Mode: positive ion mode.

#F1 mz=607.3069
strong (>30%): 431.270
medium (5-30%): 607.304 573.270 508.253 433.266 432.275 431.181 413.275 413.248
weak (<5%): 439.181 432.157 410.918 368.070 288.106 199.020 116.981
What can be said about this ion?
The ion is C30H48NaO11+. Much of the strong signal is not assigned to this ion. Elutes at 4.5 min.

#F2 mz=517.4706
strong (>30%): 276.227 [C16H31NNaO+] 264.228 [C15H31NNaO+]
medium (5-30%): 277.229 277.194 276.180 262.235
weak (<5%): 304.998 264.265 [C16H35NNa+] 208.052 185.068
Identity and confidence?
Best ion formula, uncertain: C31H62N2NaO2+. Another ion of the same compound would help confirm this. Elutes at 6.6 min.

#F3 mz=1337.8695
strong (>30%): 366.136 204.086 [C8H14NO5+]
medium (5-30%): 650.612 631.621 630.623 421.186 367.139 270.980 264.279 205.085 [C12H13O3+] 186.076 [C8H12NO4+]
weak (<5%): 779.334 369.155 368.132 [C17H22NO8+] 367.069 264.254 144.055
Annotation?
Best ion formula, uncertain: C68H125N2O23+. Elutes at 7.0 min.

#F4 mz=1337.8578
strong (>30%): 366.137 [C14H24NO10+] 204.085 [C8H14NO5+]
medium (5-30%): 630.621 367.140 186.075 [C8H12NO4+]
weak (<5%): 632.629 631.624 226.955 222.090 205.068 144.065 [C6H10NO3+] 138.048
Best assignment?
Best ion formula, uncertain: C68H125N2O23+. Elutes at 7.5 min.

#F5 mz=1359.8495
strong (>30%): 366.137 [C14H24NO10+]
medium (5-30%): 1359.866 670.638 367.131 366.073 205.081 [C7H13N2O5+] 204.084 186.074 [C8H12NO4+]
weak (<5%): 528.192 382.139 368.155 226.949
Identity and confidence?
Best ion formula, uncertain: C70H123N2O23+. Elutes at 7.6 min.

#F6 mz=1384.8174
strong (>30%): 366.137 204.085 [C8H14NO5+]
medium (5-30%): 549.544 548.544 367.131 292.102 [C11H18NO8+] 274.085 205.084 186.073 [C3H12N3O6+]
weak (<5%): 819.281 710.587 528.209 222.097 [C8H16NO6+] 187.076
Annotation?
Best ion formula, uncertain: C67H122N3O26+. Elutes at 7.6 min.
Ranked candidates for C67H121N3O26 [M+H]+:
  GM2 d18:1/18:0, CCCCCCCCCCCCCC=CC(O)C(COC1OC(CO)C(OC2OC(CO)C(OC3OC(CO)C(O)C(O)C3NC(C)=O)C(OC3(C(=O)O)CC(O)C(NC(C)=O)C(C(O)C(O)CO)O3)C2O)C(O)C1O)NC(=O)CCCCCCCCCCCCCCCCC 0.39
  GM2 d18:0/18:1, CCCCCCC=CCCCCCCCCCC(=O)NC(COC1OC(CO)C(OC2OC(CO)C(OC3OC(CO)C(O)C(O)C3NC(C)=O)C(OC3(C(=O)O)CC(O)C(NC(C)=O)C(C(O)C(O)CO)O3)C2O)C(O)C1O)C(O)CCCCCCCCCCCCCCC 0.03
  something else 0.58

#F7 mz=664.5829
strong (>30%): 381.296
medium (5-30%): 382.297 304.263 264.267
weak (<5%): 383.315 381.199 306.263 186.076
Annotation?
Tentative formulas, best first: C41H78NO5+ 0.53. If right, neutral C41H74O5, [M+NH4]+. Assuming C41H78NO5+: peaks explained: 383.315 C23H43O4+, 381.296 C23H41O4+, 304.263 C20H34NO+, 264.267 C18H34N+. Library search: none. Elutes at 7.7 min.

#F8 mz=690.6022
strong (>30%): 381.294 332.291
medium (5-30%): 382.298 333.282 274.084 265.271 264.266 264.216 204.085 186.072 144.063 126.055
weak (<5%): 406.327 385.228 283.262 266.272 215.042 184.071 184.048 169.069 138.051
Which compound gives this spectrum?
Best ion formula, uncertain: C43H80NO5+. Much of the strong signal is not assigned to this ion. Elutes at 7.8 min.

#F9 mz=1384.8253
strong (>30%): 366.136 204.084 [C8H14NO5+]
medium (5-30%): 549.537 548.542 548.498 367.140 292.097 274.087 205.084 186.073 [C3H12N3O6+]
weak (<5%): 1382.850 835.657 711.608 710.605 528.186 454.150 366.067 310.113 293.105 226.924 138.049
Identity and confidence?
C67H122N3O26+; most likely C67H121N3O26 as [M+H]+. No structure assigned. Elutes at 8.0 min.
Ranked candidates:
  GM2 d18:1/18:0, CCCCCCCCCCCCCC=CC(O)C(COC1OC(CO)C(OC2OC(CO)C(OC3OC(CO)C(O)C(O)C3NC(C)=O)C(OC3(C(=O)O)CC(O)C(NC(C)=O)C(C(O)C(O)CO)O3)C2O)C(O)C1O)NC(=O)CCCCCCCCCCCCCCCCC as [M+H]+ 0.29
  GM2 d20:0/16:1, CCCCCCCCCC=CCCCCC(=O)NC(COC1OC(CO)C(OC2OC(CO)C(OC3OC(CO)C(O)C(O)C3NC(C)=O)C(OC3(C(=O)O)CC(O)C(NC(C)=O)C(C(O)C(O)CO)O3)C2O)C(O)C1O)C(O)CCCCCCCCCCCCCCCCC as [M+H]+ 0.16
  GM2 t18:0/18:0, CCCCCCCCCCCCCCCCCC(=O)NC(COC1OC(CO)C(OC2OC(CO)C(OC3OC(CO)C(O)C(O)C3NC(C)=O)C(OC3(C(=O)O)CC(O)C(NC(C)=O)C(C(O)C(O)CO)O3)C2O)C(O)C1O)C(O)C(O)CCCCCCCCCCCCCC as [M+H-H2O]+ 0.04
  something else 0.51

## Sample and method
Source given for the study: animalia
Mass spectrometer: maXis
Preparation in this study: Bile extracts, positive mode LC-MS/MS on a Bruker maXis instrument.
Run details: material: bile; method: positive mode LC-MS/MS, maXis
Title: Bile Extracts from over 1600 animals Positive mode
Tags: Bile Acids, Animals, Bile Salts
